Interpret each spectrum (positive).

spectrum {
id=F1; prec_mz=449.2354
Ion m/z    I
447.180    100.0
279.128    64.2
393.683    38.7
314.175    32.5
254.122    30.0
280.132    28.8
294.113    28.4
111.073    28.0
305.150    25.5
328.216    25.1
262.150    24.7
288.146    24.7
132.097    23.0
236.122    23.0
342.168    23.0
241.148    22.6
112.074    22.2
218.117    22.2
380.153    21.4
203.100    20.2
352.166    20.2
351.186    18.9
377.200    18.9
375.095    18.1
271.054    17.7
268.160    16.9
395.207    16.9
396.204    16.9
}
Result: Precursor loses 3 H2O to 395.207. No confident formula. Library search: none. tR 139 s.

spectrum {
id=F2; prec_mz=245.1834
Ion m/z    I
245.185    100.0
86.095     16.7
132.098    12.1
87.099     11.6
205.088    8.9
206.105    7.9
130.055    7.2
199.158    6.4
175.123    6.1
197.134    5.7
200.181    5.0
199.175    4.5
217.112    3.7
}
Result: Likely formula C12H24N2O3 ([M+H]+, ion C12H25N2O3+). tR 143 s.

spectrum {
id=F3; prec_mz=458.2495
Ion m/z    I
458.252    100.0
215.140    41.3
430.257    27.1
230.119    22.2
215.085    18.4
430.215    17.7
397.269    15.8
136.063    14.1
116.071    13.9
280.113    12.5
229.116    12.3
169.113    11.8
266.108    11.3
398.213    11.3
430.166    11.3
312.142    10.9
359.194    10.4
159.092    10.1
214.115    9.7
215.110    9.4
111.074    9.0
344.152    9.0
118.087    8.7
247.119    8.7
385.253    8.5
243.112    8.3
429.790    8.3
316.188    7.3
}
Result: Precursor loses CO to 430.257, C2H4 to 430.215. Low-mass fragments fit 118.087 C5H12NO2+, 116.071 C5H10NO2+. No confident formula. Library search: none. tR 177 s.

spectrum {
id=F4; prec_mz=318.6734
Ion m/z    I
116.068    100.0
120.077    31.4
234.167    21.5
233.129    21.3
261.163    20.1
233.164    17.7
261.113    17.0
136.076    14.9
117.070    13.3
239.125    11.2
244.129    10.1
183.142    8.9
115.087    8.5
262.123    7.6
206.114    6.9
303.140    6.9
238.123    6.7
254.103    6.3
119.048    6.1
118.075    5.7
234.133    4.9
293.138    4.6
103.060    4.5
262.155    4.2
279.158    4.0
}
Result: Low-mass fragments fit 116.068 C5H10NO2+, 115.087 C5H11N2O+. No confident formula. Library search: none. tR 190 s.

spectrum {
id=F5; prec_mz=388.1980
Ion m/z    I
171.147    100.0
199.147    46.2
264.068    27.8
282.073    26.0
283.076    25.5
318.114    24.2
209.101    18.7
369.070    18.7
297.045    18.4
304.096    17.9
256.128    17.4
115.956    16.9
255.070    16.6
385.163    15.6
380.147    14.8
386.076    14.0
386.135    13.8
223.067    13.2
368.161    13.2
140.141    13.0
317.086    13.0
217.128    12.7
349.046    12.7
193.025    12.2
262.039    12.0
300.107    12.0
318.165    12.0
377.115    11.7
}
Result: Low-mass fragments fit 140.141 C9H18N+. No confident formula. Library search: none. tR 214 s.

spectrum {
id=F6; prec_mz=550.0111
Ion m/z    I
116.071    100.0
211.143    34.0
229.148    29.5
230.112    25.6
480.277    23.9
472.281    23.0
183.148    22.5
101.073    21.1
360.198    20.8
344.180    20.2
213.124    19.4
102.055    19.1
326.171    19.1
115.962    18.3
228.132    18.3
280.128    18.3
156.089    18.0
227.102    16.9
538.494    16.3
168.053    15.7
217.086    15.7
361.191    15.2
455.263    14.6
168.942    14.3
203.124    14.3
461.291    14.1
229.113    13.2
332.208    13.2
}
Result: Low-mass fragments fit 116.071 C5H10NO2+, 102.055 C4H8NO2+. No confident formula. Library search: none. tR 228 s.

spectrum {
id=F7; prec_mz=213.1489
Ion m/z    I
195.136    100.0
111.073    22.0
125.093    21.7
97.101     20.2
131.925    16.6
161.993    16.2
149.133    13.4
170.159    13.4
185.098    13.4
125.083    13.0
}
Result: Best ion formula, uncertain: C12H21O3+. Estimated probability 0.67. tR 295 s.
Peak formulas, by exact mass: 97.101 C7H13+; 149.133 C11H17+; 195.136 C12H19O2+

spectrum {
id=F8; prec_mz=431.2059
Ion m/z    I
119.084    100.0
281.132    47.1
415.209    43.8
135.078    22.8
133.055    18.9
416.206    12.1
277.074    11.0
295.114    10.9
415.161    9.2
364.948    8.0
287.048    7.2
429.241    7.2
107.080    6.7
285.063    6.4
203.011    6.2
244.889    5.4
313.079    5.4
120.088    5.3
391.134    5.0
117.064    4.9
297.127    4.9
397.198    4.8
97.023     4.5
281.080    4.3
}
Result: Best ion formula, uncertain: C24H31O7+. Estimated probability 0.57. tR 312 s.
Peak formulas, by exact mass: 119.084 C9H11+; 281.132 C22H17+; 295.114 C15H19O6+; 297.127 C22H17O+

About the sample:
Source: Staphylococcus aureus
Acquired on: maXis
Preparation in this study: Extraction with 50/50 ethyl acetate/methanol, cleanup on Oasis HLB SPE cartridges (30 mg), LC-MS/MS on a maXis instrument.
Clinical group: atopic dermatitis
Extract: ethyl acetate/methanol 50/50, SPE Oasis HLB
Material: bacterial isolate extract
Title: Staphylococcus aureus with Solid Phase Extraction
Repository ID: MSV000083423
